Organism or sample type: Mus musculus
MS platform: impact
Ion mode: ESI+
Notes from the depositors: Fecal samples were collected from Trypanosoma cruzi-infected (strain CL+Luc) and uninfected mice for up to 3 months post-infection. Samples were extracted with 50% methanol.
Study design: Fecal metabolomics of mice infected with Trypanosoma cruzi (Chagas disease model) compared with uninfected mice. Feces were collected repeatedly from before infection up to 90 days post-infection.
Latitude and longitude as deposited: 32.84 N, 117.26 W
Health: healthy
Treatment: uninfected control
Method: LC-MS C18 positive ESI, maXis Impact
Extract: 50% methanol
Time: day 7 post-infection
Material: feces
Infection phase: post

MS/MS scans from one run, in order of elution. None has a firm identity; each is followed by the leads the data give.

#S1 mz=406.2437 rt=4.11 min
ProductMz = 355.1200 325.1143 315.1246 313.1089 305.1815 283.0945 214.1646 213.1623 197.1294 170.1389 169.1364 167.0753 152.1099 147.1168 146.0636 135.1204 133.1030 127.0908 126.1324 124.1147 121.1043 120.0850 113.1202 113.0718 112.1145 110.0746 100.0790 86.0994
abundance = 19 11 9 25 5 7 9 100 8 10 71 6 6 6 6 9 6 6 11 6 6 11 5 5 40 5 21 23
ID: By mass alone: 133.1030 C10H13+, 113.0718 C5H9N2O+. Formula: undetermined. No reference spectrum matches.

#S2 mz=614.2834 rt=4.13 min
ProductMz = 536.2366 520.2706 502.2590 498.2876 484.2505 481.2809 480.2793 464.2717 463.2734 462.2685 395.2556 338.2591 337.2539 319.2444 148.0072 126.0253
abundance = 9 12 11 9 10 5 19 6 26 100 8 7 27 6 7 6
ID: Best ion formula, uncertain: C26H49N2O10S2+. The selected precursor is its M+1 isotope peak.

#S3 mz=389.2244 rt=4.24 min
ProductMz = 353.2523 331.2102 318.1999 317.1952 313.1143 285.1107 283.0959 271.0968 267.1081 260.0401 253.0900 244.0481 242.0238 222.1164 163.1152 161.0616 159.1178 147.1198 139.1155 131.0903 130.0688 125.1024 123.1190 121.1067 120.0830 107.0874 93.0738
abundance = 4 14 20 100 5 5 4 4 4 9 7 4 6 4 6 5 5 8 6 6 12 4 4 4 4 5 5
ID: By mass alone: 159.1178 C12H15+, 107.0874 C8H11+. Formula: undetermined. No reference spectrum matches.

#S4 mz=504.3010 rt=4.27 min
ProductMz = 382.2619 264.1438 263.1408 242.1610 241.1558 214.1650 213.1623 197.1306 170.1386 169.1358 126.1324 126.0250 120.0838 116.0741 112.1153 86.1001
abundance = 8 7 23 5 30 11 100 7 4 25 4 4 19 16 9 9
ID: Best ion formula, uncertain: C25H46NO7S+.

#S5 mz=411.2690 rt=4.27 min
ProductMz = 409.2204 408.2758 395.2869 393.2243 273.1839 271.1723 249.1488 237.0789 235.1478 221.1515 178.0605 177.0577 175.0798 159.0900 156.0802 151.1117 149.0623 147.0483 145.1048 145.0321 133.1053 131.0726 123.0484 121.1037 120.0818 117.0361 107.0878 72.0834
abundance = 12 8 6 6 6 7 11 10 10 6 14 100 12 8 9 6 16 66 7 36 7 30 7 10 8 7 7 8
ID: By mass alone: 120.0818 C8H10N+. Formula: undetermined. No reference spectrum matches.

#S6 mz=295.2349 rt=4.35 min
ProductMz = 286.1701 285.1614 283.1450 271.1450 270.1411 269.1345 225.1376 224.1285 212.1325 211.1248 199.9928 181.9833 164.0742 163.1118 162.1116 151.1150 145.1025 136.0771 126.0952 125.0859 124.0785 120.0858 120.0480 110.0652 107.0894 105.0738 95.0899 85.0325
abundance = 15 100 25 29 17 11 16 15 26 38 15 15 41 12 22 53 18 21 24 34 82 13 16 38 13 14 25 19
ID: Formula: undetermined. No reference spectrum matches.

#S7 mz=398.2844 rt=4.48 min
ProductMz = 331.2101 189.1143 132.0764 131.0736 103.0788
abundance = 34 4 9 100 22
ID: Formula candidates: C21H40N3O2S+ (score 0.39, explains 65%). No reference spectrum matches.

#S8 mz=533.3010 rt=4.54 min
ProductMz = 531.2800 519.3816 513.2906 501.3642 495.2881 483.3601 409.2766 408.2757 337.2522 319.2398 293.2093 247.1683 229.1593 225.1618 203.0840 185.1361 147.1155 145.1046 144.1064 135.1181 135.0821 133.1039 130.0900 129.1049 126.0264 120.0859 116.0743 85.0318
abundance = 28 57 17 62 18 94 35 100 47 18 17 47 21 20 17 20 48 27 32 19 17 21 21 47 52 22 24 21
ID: By mass alone: 135.1181 C10H15+. Formula: undetermined. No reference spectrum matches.

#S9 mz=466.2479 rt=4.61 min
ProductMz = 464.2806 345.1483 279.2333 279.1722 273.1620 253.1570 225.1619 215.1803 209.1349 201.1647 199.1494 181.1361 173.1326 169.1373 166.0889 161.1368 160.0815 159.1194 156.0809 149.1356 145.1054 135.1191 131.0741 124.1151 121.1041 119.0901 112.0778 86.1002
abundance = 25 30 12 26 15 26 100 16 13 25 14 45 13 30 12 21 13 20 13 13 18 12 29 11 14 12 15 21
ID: By mass alone: 135.1191 C10H15+, 112.0778 C6H10NO+. Formula: undetermined. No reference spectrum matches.

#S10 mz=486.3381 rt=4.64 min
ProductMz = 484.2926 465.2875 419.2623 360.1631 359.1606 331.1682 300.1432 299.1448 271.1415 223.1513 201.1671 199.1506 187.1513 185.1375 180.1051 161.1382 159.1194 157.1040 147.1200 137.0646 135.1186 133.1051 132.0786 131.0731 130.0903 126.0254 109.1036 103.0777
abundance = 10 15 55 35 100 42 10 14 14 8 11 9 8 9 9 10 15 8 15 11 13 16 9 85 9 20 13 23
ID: By mass alone: 135.1186 C10H15+. Formula: undetermined. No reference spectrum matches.

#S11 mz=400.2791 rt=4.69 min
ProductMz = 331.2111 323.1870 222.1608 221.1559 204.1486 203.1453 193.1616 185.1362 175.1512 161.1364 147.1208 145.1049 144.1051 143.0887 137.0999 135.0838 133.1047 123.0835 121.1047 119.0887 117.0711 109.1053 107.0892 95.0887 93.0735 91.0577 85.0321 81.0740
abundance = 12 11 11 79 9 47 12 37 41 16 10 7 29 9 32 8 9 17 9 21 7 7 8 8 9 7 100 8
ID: By mass alone: 117.0711 C9H9+. Formula: undetermined. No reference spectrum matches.

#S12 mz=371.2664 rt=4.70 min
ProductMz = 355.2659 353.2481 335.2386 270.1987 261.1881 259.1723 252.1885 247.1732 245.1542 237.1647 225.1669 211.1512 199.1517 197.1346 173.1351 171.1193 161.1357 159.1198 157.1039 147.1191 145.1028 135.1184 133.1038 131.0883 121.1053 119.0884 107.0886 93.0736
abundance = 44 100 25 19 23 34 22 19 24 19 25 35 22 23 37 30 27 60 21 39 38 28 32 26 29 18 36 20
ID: By mass alone: 145.1028 C11H13+, 135.1184 C10H15+. Formula: undetermined. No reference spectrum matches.

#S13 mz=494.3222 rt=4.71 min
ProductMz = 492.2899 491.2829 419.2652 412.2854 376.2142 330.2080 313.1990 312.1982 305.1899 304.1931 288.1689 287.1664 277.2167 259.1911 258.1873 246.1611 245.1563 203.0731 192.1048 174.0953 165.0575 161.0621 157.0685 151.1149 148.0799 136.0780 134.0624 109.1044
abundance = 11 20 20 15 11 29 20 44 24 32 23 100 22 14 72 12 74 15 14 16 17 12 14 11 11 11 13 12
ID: Formula: undetermined. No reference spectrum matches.

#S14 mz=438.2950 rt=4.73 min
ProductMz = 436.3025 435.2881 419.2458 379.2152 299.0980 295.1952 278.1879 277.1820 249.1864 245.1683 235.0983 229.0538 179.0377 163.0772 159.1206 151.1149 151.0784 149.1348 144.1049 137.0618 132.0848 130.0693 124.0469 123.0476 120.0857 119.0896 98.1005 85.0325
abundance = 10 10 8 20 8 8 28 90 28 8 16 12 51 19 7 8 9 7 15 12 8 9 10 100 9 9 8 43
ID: By mass alone: 149.1348 C11H17+. Formula: undetermined. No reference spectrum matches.

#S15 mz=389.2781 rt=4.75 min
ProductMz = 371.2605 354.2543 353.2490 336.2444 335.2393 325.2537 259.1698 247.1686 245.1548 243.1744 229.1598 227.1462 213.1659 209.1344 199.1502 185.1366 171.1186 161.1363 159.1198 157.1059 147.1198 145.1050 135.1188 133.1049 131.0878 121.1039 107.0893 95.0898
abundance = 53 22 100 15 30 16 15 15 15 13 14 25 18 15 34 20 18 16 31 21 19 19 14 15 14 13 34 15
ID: By mass alone: 171.1186 C13H15+, 135.1188 C10H15+. Formula: undetermined. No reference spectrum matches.

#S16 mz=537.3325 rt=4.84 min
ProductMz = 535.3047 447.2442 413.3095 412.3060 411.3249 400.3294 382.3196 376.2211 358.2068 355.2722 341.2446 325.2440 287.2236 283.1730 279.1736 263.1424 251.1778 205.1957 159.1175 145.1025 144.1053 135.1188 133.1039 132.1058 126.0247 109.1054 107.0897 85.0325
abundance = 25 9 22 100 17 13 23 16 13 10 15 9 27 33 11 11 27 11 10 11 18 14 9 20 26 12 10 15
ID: By mass alone: 145.1025 C11H13+, 135.1188 C10H15+. Formula: undetermined. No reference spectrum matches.

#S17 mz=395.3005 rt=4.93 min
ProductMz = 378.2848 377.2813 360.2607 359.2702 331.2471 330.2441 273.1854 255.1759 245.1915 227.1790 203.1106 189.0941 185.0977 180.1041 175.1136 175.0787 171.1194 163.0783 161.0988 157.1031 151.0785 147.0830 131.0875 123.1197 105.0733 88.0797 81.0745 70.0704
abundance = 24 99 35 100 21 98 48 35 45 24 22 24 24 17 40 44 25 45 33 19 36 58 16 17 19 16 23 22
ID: By mass alone: 157.1031 C12H13+. Formula: undetermined. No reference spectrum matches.

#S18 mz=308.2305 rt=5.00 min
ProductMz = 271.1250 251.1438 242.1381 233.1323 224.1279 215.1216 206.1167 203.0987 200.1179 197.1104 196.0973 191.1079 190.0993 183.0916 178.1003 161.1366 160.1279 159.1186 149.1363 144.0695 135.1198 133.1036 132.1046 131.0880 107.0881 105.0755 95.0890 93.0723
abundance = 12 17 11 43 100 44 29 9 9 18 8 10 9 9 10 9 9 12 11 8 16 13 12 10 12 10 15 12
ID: Formula: undetermined. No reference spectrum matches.

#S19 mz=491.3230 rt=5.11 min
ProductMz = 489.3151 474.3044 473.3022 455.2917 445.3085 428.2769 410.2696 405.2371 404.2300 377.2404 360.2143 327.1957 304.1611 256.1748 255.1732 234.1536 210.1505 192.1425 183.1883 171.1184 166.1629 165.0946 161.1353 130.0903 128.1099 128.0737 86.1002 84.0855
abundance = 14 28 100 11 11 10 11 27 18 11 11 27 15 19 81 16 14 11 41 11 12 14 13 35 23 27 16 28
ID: By mass alone: 171.1184 C13H15+. Formula: undetermined. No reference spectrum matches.
